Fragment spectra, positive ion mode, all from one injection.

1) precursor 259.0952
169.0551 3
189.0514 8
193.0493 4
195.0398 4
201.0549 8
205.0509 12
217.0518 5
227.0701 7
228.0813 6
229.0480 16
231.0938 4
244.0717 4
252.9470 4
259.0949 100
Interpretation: Best ion formula, uncertain: C15H15O4+. It comes off at 0.5 min.

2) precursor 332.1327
85.0262 2
106.0645 1 C7H8N+
108.0795 14 C7H10N+
123.0640 2 C4H11O4+
124.0757 2 C7H10NO+
134.0596 3 C8H8NO+ loss of C6H14O7
136.0752 6 C8H10NO+ loss of C6H12O7
149.0576 4
152.0692 25 C8H10NO2+ loss of C6H12O6
153.0669 3
170.0814 5 C8H12NO3+ loss of C6H10O5
314.1221 25 C14H20NO7+ loss of H2O
315.1345 1
332.1322 100 C14H22NO8+ precursor
Interpretation: Tentatively Pyridoxine + O-Hex, Cc1ncc(COC2OC(CO)C(O)C(O)C2O)c(CO)c1O or a related isomer (C14H21NO8, [M+H]+). Class: Pyridines and derivatives. (p = 0.65). It comes off at 0.4 min.
Ranked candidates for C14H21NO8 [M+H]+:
Pyridoxine + O-Hex, Cc1ncc(COC2OC(CO)C(O)C(O)C2O)c(CO)c1O 0.23
Cc1ncc(COCC2OC(O)C(O)C(O)C2O)c(CO)c1O 0.06
Cc1ncc(COC2(CO)OC(CO)C(O)C2O)c(CO)c1O 0.04
none of these 0.67

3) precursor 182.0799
119.0465 19
123.0445 21 C7H7O2+ loss of C2H5NO
124.0454 4
136.0499 4
136.0747 100 C8H10NO+ tyrosine immonium
137.0777 4
141.9570 4
147.0440 17 C9H7O2+ loss of H2O + NH3
156.1367 3
159.9691 16
165.0526 54
166.0562 3
170.0515 12
182.0800 93 C9H12NO3+ precursor
Interpretation: [M+H]+ of C9H11NO3: Tyrosine, NC(Cc1ccc(O)cc1)C(=O)O. Class: Carboxylic acids and derivatives. This scan alone may not settle the call. (p = 0.91). It comes off at 0.4 min.
Ranked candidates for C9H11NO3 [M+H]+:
Tyrosine, NC(Cc1ccc(O)cc1)C(=O)O 0.91
none of these 0.09

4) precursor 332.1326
108.0800 25 C7H10N+
123.0665 3 C4H11O4+
124.0738 5
134.0572 2
136.0756 4 C8H10NO+ loss of C6H12O7
149.0582 3 C9H9O2+ loss of C5H13NO6
152.0702 37 C8H10NO2+ loss of C6H12O6
153.0747 3
157.0445 3
170.0796 4 C8H12NO3+ loss of C6H10O5
235.0419 5
314.1216 24 C14H20NO7+ loss of H2O
315.1239 2
332.1332 100 C14H22NO8+ precursor
Interpretation: Tentatively Pyridoxine + O-Hex, Cc1ncc(COC2OC(CO)C(O)C(O)C2O)c(CO)c1O or a related isomer (C14H21NO8, [M+H]+). Class: Pyridines and derivatives. (p = 0.65). It comes off at 0.4 min.
Ranked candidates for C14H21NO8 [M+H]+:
Pyridoxine + O-Hex, Cc1ncc(COC2OC(CO)C(O)C(O)C2O)c(CO)c1O 0.23
Cc1ncc(COCC2OC(O)C(O)C(O)C2O)c(CO)c1O 0.06
Cc1ncc(COC2(CO)OC(CO)C(O)C2O)c(CO)c1O 0.04
none of these 0.67

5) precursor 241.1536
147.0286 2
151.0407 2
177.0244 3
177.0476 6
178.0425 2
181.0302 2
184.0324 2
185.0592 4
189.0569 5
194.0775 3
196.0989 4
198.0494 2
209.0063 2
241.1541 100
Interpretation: Best ion formula, uncertain: C12H21N2O3+. This scan alone may not settle the call. It comes off at 0.4 min.

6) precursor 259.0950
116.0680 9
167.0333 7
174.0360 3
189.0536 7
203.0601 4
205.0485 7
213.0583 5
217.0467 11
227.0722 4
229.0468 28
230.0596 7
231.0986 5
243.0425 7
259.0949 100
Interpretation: Composition C15H15O4+; not identified further. This scan alone may not settle the call. It comes off at 0.5 min.

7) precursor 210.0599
129.0159 56
130.0188 9
139.0000 50
147.0272 61 C5H7O5+ loss of CH5NO2
157.0120 36 C6H5O5+ loss of 2 H2O + NH3
175.0231 100 C6H7O6+ loss of H2O + NH3
177.0072 8
189.0069 27
191.0514 9
193.0349 91 C6H9O7+ loss of NH3
193.0721 13
200.0410 8
202.9849 10
210.0610 53 C6H12NO7+ precursor
Interpretation: Composition C6H12NO7+; not identified further. This scan alone may not settle the call. (p = 0.97). It comes off at 0.3 min.

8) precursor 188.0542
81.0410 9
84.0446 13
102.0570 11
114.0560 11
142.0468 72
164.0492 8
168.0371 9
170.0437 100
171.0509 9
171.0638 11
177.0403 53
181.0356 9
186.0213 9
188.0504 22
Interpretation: Composition C7H10NO5+; not identified further. This scan alone may not settle the call. It comes off at 0.5 min.

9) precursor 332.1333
108.0803 17 C7H10N+
136.0757 16 C8H10NO+ loss of C6H12O7
149.0577 30
152.0709 30 C8H10NO2+ loss of C6H12O6
159.1182 5 C12H15+ loss of C2H7NO8
165.0529 28 C9H9O3+ loss of C5H13NO5
182.0782 23
183.0536 7
183.0806 6
262.9803 5
263.0610 5
271.1075 5
314.1243 28 C14H20NO7+ loss of H2O
332.1306 100 C14H22NO8+ precursor
Interpretation: C14H22NO8+; most likely C14H21NO8 as [M+H]+. No structure assigned. This scan alone may not settle the call. (p = 0.75). It comes off at 0.4 min.

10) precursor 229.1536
124.0750 1 C7H10NO+ loss of C4H11NO2
141.9028 1
142.0850 12 C7H12NO2+ loss of C4H9NO
143.0874 1
144.0970 1
159.0463 1
170.0833 1
175.0378 2
184.1064 1
187.0355 2
187.0753 2
211.0689 1
214.0625 1
229.1531 100 C11H21N2O3+ precursor
Interpretation: [M]+ of C11H21N2O3; best candidate, uncertain: Tmap, CC(C(=O)N1CCCC1C(=O)[O-])[N+](C)(C)C. This scan alone may not settle the call. (p = 0.63). It comes off at 0.4 min.
Ranked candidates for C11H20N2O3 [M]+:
Tmap, CC(C(=O)N1CCCC1C(=O)[O-])[N+](C)(C)C 0.63
none of these 0.37

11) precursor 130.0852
84.0799 24 C5H10N+ loss of CH2O2
85.0641 2 C5H9O+ loss of CH3NO
85.0831 2
87.0428 1
112.0879 1
130.0851 100 C6H12NO2+ precursor
Interpretation: C6H12NO2+; most likely C6H11NO2 as [M+H]+. No structure assigned. Class: Carboxylic acids and derivatives. This scan alone may not settle the call. (p = 0.81). It comes off at 0.3 min.
Ranked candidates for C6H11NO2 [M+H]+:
Pipecolic acid, O=C(O)C1CCCCN1 0.14
N-Methyl-L-proline, CN1CCCC1C(=O)O 0.04
cycloleucine, NC1(C(=O)O)CCCC1 0.04
none of these 0.78

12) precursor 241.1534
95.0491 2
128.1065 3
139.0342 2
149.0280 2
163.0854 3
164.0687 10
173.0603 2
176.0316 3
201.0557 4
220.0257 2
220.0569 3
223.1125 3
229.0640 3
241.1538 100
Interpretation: Composition C12H21N2O3+; not identified further. This scan alone may not settle the call. It comes off at 0.5 min.

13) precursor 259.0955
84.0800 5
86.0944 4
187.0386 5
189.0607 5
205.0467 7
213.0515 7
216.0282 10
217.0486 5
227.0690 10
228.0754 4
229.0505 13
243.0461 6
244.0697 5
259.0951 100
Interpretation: Neutral losses: CH4O to 227.0690, C3H6 to 217.0486. Low-mass fragments fit 84.0800 C5H10N+. Possible markers: 84.0800 (lysine or pipecolate immonium). It comes off at 0.5 min.

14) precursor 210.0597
120.9890 25
129.0178 63 C5H5O4+ loss of CH7NO3
138.9996 20
147.0256 62
157.0132 53 C6H5O5+ loss of 2 H2O + NH3
175.0222 100 C6H7O6+ loss of H2O + NH3
176.0202 17 C5H6NO6+ loss of CH6O
180.0156 16
189.0064 19
191.0015 15
192.0708 13
193.0331 64 C6H9O7+ loss of NH3
193.0470 73
210.0625 81 C6H12NO7+ precursor
Interpretation: Best ion formula, uncertain: C6H12NO7+. (p = 0.86). It comes off at 0.4 min.

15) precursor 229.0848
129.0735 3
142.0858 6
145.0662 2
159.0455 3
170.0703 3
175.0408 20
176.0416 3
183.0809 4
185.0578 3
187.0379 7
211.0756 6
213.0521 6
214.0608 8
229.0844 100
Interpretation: Best ion formula, uncertain: C14H13O3+. It comes off at 0.5 min.

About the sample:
Species: Citrus sinensis
Instrument: maXis 4G
Preparation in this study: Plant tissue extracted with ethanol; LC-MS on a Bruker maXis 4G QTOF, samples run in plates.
Hlb disease rating: 3
Material: Budwood
Strain: Temple
Genotype: rootstock: Cleopatra Mandarin
Study: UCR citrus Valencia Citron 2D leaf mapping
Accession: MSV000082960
